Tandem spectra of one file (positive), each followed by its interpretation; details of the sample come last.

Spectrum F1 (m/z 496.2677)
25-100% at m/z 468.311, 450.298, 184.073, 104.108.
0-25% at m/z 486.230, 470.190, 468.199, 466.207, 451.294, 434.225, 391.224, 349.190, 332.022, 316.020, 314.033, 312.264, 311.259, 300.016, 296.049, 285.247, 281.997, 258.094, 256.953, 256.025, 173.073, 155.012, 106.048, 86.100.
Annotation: Tentatively the lipid LPS 16:1 (C22H42NO9P, [M+H]+). A better scan would help confirm this. Retention time: 6.1 min.
Peak formulas, by exact mass: m/z 104.108 C5H14NO+ | m/z 311.259 C19H35O3+ (loss of C3H8NO6P) | m/z 391.224 C19H36O6P+ (loss of C3H7NO3)

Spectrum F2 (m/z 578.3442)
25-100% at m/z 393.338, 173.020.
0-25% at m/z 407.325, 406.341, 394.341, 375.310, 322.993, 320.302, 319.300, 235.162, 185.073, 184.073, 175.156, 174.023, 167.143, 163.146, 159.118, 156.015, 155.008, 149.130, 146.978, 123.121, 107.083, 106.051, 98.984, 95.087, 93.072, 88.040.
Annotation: The ion is C28H53NO9P+. Retention time: 7.4 min.

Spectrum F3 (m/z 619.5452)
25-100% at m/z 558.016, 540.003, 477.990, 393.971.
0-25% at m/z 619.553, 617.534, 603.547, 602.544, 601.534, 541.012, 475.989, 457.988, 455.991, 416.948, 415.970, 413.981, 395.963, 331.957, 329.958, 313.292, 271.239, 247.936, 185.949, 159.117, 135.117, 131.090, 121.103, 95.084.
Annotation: Reads as inorganic or metal-containing ion. Retention time: 8.5 min.

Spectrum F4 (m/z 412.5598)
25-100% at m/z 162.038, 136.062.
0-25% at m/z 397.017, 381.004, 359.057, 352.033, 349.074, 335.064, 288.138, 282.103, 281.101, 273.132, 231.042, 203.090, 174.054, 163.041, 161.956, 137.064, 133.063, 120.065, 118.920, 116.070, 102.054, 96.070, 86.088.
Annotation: Fragments with one fitting formula: 136.062 C5H6N5+, 120.065 C4H10NO3+. Often a marker: 136.062 (protonated adenine); isomers are possible. Retention time: 2.9 min.

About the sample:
Organism: Mus musculus
MS platform: maXis
Material: colon
Method: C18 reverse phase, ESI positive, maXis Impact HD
Extract: methanol-water (7:3)
Background: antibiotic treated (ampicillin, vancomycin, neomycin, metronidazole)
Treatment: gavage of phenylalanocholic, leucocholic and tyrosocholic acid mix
Health: healthy
Study: Antibiotic Mice All Tissue
Accession: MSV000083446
